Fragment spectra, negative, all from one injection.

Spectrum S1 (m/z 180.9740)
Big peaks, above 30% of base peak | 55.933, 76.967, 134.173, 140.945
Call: Likely inorganic or metal-containing ion. (p = 0.65) The spectrum may be mixed. Observed at 25.0 min. Collision energy 53.

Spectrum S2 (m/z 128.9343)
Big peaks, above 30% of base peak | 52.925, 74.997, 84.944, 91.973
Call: Likely inorganic or metal-containing ion. (p = 0.65). Observed at 28.8 min. Collision energy 53.

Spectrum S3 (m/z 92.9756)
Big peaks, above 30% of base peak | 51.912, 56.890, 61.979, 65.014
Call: Likely inorganic or metal-containing ion. (p = 0.65) The spectrum may be mixed. Observed at 27.1 min. Collision energy 53.

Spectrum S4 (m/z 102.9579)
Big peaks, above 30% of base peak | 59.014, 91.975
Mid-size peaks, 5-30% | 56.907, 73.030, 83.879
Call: No annotation. The spectrum may be mixed. Observed at 26.6 min. Collision energy 53.

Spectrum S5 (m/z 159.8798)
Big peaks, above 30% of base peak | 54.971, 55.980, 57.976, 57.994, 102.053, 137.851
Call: Likely inorganic or metal-containing ion. (p = 0.65). Observed at 24.7 min. Collision energy 53.

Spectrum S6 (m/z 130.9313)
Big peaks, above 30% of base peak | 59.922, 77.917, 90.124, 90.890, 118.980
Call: Likely inorganic or metal-containing ion. (p = 0.65) The spectrum may be mixed. Observed at 31.1 min. Collision energy 53.

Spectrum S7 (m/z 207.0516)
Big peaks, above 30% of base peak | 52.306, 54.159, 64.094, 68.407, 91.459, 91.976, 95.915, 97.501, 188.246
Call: Ion formula probably C8H15O2S2-. Much of the strong signal is not assigned to this ion. Observed at 23.6 min. Collision energy 53.

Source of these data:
Source: Rattus norvegicus
MS platform: Thermo Q Exactive Orbitrap
Study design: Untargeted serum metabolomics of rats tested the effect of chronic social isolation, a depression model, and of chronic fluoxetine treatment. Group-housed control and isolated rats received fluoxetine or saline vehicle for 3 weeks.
Sample metadata: treatment: vehicle (saline); health: chronic social isolation (depression model); material: serum; time: 3 weeks treatment; chromatography: HILIC; SeQuant ZIC-HILIC (150 x 2.1mm,5um)
Project: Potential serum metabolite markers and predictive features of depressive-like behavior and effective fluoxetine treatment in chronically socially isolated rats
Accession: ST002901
